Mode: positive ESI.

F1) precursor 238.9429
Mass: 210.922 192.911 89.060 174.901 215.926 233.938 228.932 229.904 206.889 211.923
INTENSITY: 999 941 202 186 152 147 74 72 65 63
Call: Likely inorganic or metal-containing ion. RT = 356 s

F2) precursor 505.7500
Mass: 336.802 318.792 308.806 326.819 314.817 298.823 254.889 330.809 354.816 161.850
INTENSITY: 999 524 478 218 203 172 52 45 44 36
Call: Likely inorganic or metal-containing ion. RT = 387 s

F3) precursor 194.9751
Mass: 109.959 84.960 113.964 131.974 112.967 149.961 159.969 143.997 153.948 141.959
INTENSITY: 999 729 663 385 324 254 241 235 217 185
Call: Likely inorganic or metal-containing ion. RT = 355 s

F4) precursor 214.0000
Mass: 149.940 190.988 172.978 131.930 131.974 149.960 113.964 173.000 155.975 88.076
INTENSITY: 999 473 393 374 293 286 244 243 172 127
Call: Likely inorganic or metal-containing ion. RT = 399 s

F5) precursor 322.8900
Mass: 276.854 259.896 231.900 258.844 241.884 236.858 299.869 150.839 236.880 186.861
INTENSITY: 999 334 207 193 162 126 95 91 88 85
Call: Likely inorganic or metal-containing ion. RT = 358 s

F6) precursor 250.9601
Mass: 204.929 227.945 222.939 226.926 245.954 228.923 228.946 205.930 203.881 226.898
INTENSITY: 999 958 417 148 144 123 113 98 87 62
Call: Likely inorganic or metal-containing ion. RT = 355 s

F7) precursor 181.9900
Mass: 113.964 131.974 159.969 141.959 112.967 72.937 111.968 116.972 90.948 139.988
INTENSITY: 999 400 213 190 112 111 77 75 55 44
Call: Likely inorganic or metal-containing ion. RT = 367 s

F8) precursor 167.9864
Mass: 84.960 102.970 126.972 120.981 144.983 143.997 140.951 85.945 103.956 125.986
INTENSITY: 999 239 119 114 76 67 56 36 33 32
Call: Likely inorganic or metal-containing ion. RT = 361 s

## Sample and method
Acquired on: Q Exactive
Study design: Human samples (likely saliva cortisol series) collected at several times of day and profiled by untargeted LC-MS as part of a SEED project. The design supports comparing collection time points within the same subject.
Run type: blank
Method: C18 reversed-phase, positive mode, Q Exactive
Dataset: SEED - - part 1 Jan 2018
Tags: SEED, Human
Repository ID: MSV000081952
